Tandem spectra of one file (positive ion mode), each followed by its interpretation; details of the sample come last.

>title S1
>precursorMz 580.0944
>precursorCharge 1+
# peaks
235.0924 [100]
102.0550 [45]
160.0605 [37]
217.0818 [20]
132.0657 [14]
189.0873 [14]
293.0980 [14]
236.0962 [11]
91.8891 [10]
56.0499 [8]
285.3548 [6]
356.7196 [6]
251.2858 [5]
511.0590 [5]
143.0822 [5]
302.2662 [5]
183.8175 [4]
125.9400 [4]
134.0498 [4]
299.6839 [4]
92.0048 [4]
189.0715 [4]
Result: Fragments with one fitting formula: 160.0605 C6H10NO4+, 132.0657 C5H10NO3+, 102.0550 C4H8NO2+, 56.0499 C3H6N+. Formula candidates: C16H28N3O16P2+, score 0.26. Elutes at 2.4 min.

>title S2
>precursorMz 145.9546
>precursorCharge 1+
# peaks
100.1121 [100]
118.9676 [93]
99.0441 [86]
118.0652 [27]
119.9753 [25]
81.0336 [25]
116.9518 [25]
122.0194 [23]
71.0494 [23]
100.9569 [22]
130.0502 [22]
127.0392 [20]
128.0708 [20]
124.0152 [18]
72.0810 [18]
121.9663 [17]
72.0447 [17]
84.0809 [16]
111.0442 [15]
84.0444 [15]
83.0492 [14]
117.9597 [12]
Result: Neutral losses: CO to 117.9597. Elutes at 3.3 min.

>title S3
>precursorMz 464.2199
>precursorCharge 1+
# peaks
288.1595 [100] C17H22NO3+ loss of C9H8N2O2
203.0708 [54] C12H11O3+
297.1233 [27] C17H17N2O3+ loss of C9H13NO2
289.1628 [27]
464.2185 [18] C26H30N3O5+ precursor
298.1271 [9]
204.0741 [8]
137.0604 [7] C8H9O2+
96.8952 [5]
214.1145 [5]
404.7151 [5]
421.9733 [5]
432.6679 [5]
200.1916 [5]
289.3522 [5]
123.9371 [4]
Result: Ion formula probably C26H30N3O5+. This scan alone may not settle the call. Confidence 0.71. Elutes at 3.5 min.

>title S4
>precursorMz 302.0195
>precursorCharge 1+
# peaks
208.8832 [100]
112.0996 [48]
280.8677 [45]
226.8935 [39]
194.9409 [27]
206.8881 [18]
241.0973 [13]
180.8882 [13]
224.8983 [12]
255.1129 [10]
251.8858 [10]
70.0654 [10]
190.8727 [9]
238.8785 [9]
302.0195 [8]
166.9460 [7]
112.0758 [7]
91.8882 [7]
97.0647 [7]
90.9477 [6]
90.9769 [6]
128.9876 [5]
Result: Likely inorganic or metal-containing ion. Confidence 0.65. Elutes at 3.2 min.

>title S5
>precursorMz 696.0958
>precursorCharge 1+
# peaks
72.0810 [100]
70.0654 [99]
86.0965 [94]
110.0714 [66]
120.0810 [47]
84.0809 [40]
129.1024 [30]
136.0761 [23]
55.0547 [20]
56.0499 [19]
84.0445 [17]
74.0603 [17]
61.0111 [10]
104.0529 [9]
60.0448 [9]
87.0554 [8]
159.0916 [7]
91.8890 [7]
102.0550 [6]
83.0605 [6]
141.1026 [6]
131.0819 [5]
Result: Fragments with one fitting formula: 159.0916 C10H11N2+, 141.1026 C7H13N2O+, 136.0761 C8H10NO+, 131.0819 C5H11N2O2+, 129.1024 C6H13N2O+, 120.0810 C8H10N+, 110.0714 C5H8N3+, 102.0550 C4H8NO2+, 87.0554 C3H7N2O+, 86.0965 C5H12N+, 84.0809 C5H10N+, 84.0445 C4H6NO+, 83.0605 C4H7N2+, 74.0603 C3H8NO+, 72.0810 C4H10N+, 70.0654 C4H8N+, 60.0448 C2H6NO+, 56.0499 C3H6N+, 55.0547 C4H7+. Formula candidates: C20H31N3O20PS+, score 0.13. Elutes at 3.8 min.

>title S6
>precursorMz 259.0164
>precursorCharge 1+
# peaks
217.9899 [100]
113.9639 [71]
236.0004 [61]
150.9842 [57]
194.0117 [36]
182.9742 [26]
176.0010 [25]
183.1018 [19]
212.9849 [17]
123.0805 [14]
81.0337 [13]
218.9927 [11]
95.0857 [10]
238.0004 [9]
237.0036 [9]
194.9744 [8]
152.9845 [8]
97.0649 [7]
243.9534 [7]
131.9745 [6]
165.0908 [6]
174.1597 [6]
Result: Likely inorganic or metal-containing ion. Confidence 0.80. Elutes at 2.9 min.

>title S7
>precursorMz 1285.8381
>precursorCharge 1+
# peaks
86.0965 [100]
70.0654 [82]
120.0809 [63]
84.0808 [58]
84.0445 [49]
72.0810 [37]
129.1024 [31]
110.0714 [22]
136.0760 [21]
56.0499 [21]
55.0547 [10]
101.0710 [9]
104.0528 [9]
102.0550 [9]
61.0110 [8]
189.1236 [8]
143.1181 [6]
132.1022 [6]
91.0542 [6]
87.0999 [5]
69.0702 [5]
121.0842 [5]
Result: Fragments with one fitting formula: 143.1181 C7H15N2O+, 136.0760 C8H10NO+, 132.1022 C6H14NO2+, 129.1024 C6H13N2O+, 120.0809 C8H10N+, 110.0714 C5H8N3+, 102.0550 C4H8NO2+, 101.0710 C4H9N2O+, 91.0542 C7H7+, 86.0965 C5H12N+, 84.0808 C5H10N+, 84.0445 C4H6NO+, 72.0810 C4H10N+, 70.0654 C4H8N+, 69.0702 C5H9+, 56.0499 C3H6N+, 55.0547 C4H7+. Elutes at 3.6 min.

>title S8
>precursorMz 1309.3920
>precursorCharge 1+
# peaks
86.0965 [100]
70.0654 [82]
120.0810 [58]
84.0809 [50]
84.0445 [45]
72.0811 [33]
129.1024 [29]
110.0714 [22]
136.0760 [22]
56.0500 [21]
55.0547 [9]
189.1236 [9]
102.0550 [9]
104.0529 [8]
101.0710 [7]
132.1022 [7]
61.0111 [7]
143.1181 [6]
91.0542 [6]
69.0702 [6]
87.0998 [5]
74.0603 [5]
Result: Fragments with one fitting formula: 143.1181 C7H15N2O+, 136.0760 C8H10NO+, 132.1022 C6H14NO2+, 129.1024 C6H13N2O+, 120.0810 C8H10N+, 110.0714 C5H8N3+, 102.0550 C4H8NO2+, 101.0710 C4H9N2O+, 91.0542 C7H7+, 86.0965 C5H12N+, 84.0809 C5H10N+, 84.0445 C4H6NO+, 72.0811 C4H10N+, 70.0654 C4H8N+, 69.0702 C5H9+, 56.0500 C3H6N+, 55.0547 C4H7+. Elutes at 4.0 min.

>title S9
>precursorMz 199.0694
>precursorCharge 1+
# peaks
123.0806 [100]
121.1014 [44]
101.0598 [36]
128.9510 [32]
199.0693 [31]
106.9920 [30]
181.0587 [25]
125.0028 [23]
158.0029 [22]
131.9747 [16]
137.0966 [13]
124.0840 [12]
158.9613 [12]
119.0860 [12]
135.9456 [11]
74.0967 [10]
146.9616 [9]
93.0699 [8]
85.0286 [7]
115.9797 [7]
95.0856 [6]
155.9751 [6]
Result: Ion formula probably C6H12N2NaO4+. This ion alone may not settle the call. Some main peaks are unassigned, so the spectrum may be mixed. Elutes at 2.4 min.

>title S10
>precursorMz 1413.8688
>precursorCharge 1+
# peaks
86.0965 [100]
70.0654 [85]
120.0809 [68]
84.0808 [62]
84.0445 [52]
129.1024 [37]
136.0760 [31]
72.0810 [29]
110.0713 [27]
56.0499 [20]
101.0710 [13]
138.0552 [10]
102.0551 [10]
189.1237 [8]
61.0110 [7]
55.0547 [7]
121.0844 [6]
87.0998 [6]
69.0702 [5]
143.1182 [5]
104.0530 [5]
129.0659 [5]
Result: Fragments with one fitting formula: 138.0552 C7H8NO2+, 136.0760 C8H10NO+, 129.1024 C6H13N2O+, 120.0809 C8H10N+, 110.0713 C5H8N3+, 102.0551 C4H8NO2+, 101.0710 C4H9N2O+, 86.0965 C5H12N+, 84.0808 C5H10N+, 84.0445 C4H6NO+, 72.0810 C4H10N+, 70.0654 C4H8N+, 69.0702 C5H9+, 56.0499 C3H6N+, 55.0547 C4H7+. Elutes at 3.5 min.

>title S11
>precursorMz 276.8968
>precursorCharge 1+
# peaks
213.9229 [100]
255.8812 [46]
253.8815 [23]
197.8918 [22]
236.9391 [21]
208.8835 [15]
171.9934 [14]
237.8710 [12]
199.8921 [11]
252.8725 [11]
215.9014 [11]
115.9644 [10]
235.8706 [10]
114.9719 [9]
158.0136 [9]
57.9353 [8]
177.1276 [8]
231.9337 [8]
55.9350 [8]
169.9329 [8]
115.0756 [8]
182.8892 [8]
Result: Likely inorganic or metal-containing ion. Confidence 0.65. Elutes at 3.3 min.

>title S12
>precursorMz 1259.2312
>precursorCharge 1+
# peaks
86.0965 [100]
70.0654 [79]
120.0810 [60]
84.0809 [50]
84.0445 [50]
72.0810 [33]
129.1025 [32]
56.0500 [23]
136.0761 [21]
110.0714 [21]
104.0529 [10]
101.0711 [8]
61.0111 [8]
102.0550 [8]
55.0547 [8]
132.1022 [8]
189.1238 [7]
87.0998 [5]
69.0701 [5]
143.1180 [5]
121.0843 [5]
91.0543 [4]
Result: Fragments with one fitting formula: 136.0761 C8H10NO+, 132.1022 C6H14NO2+, 129.1025 C6H13N2O+, 120.0810 C8H10N+, 110.0714 C5H8N3+, 102.0550 C4H8NO2+, 101.0711 C4H9N2O+, 86.0965 C5H12N+, 84.0809 C5H10N+, 84.0445 C4H6NO+, 72.0810 C4H10N+, 70.0654 C4H8N+, 69.0701 C5H9+, 56.0500 C3H6N+, 55.0547 C4H7+. Elutes at 3.9 min.

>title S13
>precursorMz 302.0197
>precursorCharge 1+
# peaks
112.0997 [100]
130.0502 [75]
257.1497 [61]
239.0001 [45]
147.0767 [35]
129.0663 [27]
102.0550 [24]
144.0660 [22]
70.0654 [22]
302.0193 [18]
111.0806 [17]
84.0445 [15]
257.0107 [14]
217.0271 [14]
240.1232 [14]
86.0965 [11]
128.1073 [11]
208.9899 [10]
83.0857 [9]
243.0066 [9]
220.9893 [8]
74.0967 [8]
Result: Fragments with one fitting formula: 144.0660 C6H10NO3+, 130.0502 C5H8NO3+, 86.0965 C5H12N+, 84.0445 C4H6NO+, 83.0857 C6H11+, 74.0967 C4H12N+, 70.0654 C4H8N+. Elutes at 2.6 min.

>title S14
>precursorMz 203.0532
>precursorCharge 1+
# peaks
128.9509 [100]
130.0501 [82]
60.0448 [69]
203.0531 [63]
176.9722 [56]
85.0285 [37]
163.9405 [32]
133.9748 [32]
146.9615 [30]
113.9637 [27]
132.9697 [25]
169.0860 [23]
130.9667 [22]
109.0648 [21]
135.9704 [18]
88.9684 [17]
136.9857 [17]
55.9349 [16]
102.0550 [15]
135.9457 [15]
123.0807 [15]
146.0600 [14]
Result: Fragments with one fitting formula: 130.0501 C5H8NO3+, 85.0285 C4H5O2+, 60.0448 C2H6NO+. Elutes at 3.1 min.

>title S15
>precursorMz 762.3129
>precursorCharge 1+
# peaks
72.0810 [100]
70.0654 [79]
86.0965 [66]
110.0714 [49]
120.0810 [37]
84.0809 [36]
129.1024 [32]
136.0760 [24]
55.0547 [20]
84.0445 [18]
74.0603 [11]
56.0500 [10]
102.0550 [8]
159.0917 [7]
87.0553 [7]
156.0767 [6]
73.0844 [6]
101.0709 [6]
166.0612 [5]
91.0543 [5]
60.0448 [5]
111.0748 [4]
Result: Fragments with one fitting formula: 159.0917 C10H11N2+, 156.0767 C6H10N3O2+, 136.0760 C8H10NO+, 129.1024 C6H13N2O+, 120.0810 C8H10N+, 110.0714 C5H8N3+, 102.0550 C4H8NO2+, 101.0709 C4H9N2O+, 87.0553 C3H7N2O+, 86.0965 C5H12N+, 84.0809 C5H10N+, 84.0445 C4H6NO+, 74.0603 C3H8NO+, 72.0810 C4H10N+, 70.0654 C4H8N+, 56.0500 C3H6N+, 55.0547 C4H7+. Elutes at 3.8 min.

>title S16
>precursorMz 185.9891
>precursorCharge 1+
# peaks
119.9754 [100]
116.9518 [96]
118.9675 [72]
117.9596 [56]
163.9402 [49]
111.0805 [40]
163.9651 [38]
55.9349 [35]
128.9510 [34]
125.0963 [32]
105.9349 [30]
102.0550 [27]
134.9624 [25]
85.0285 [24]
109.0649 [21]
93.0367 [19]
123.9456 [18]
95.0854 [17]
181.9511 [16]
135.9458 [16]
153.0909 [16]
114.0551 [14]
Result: Likely inorganic or metal-containing ion. Confidence 0.80. Elutes at 2.7 min.

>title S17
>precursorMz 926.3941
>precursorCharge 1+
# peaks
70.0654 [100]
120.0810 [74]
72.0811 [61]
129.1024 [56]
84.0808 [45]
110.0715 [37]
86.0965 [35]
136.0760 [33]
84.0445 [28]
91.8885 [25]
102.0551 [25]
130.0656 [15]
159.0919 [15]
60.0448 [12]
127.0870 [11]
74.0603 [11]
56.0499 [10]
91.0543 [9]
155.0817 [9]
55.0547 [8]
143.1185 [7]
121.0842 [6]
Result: Fragments with one fitting formula: 159.0919 C10H11N2+, 155.0817 C7H11N2O2+, 143.1185 C7H15N2O+, 136.0760 C8H10NO+, 130.0656 C9H8N+, 129.1024 C6H13N2O+, 127.0870 C6H11N2O+, 120.0810 C8H10N+, 110.0715 C5H8N3+, 102.0551 C4H8NO2+, 91.0543 C7H7+, 86.0965 C5H12N+, 84.0808 C5H10N+, 84.0445 C4H6NO+, 74.0603 C3H8NO+, 72.0811 C4H10N+, 70.0654 C4H8N+, 60.0448 C2H6NO+, 56.0499 C3H6N+, 55.0547 C4H7+. Elutes at 3.9 min.

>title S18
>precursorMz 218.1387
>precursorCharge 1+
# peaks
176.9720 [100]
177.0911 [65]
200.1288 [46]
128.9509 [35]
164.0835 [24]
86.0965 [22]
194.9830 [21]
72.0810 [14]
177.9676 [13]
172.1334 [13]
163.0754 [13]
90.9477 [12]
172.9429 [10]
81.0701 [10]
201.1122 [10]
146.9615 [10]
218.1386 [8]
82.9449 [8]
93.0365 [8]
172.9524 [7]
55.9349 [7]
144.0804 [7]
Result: Ion formula probably C10H20NO4+. Some main peaks are unassigned, so the spectrum may be mixed. Elutes at 2.9 min.

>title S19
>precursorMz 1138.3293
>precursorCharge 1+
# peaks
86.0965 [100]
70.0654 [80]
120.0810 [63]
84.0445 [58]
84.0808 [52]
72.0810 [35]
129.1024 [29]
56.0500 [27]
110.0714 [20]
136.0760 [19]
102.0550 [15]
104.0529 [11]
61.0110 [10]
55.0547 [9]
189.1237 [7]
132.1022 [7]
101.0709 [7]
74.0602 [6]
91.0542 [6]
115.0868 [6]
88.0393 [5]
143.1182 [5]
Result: Fragments with one fitting formula: 143.1182 C7H15N2O+, 136.0760 C8H10NO+, 132.1022 C6H14NO2+, 129.1024 C6H13N2O+, 120.0810 C8H10N+, 115.0868 C5H11N2O+, 110.0714 C5H8N3+, 102.0550 C4H8NO2+, 101.0709 C4H9N2O+, 91.0542 C7H7+, 88.0393 C3H6NO2+, 86.0965 C5H12N+, 84.0808 C5H10N+, 84.0445 C4H6NO+, 74.0602 C3H8NO+, 72.0810 C4H10N+, 70.0654 C4H8N+, 56.0500 C3H6N+, 55.0547 C4H7+. Elutes at 3.6 min.

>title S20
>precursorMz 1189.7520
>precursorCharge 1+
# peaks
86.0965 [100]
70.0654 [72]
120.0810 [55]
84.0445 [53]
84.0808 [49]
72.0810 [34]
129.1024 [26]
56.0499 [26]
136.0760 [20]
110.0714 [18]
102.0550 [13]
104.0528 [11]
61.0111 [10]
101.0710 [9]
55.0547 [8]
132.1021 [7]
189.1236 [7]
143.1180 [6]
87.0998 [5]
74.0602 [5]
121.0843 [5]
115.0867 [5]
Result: Fragments with one fitting formula: 143.1180 C7H15N2O+, 136.0760 C8H10NO+, 132.1021 C6H14NO2+, 129.1024 C6H13N2O+, 120.0810 C8H10N+, 110.0714 C5H8N3+, 102.0550 C4H8NO2+, 101.0710 C4H9N2O+, 86.0965 C5H12N+, 84.0808 C5H10N+, 84.0445 C4H6NO+, 74.0602 C3H8NO+, 72.0810 C4H10N+, 70.0654 C4H8N+, 56.0499 C3H6N+, 55.0547 C4H7+. Elutes at 3.7 min.

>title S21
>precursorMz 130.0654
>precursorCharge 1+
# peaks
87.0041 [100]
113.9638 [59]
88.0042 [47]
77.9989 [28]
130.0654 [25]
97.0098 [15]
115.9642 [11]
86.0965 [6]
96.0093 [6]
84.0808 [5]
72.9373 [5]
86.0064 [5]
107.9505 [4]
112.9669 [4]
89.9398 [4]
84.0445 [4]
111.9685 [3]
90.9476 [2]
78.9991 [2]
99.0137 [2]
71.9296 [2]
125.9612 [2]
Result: Ion formula probably C9H8N+. This ion alone may not settle the call. Some main peaks are unassigned, so the spectrum may be mixed. Elutes at 2.7 min.

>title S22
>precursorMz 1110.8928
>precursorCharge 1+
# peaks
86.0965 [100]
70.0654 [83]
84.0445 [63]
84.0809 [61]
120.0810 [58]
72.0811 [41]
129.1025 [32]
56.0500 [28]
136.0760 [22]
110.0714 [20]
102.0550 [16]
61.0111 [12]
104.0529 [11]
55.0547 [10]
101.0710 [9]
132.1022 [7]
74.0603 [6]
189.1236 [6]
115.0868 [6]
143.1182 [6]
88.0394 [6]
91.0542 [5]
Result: Fragments with one fitting formula: 143.1182 C7H15N2O+, 136.0760 C8H10NO+, 132.1022 C6H14NO2+, 129.1025 C6H13N2O+, 120.0810 C8H10N+, 115.0868 C5H11N2O+, 110.0714 C5H8N3+, 102.0550 C4H8NO2+, 101.0710 C4H9N2O+, 91.0542 C7H7+, 88.0394 C3H6NO2+, 86.0965 C5H12N+, 84.0809 C5H10N+, 84.0445 C4H6NO+, 74.0603 C3H8NO+, 72.0811 C4H10N+, 70.0654 C4H8N+, 56.0500 C3H6N+, 55.0547 C4H7+. Elutes at 3.6 min.

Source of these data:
Organism: Homo sapiens
Instrument: Q Exactive
Study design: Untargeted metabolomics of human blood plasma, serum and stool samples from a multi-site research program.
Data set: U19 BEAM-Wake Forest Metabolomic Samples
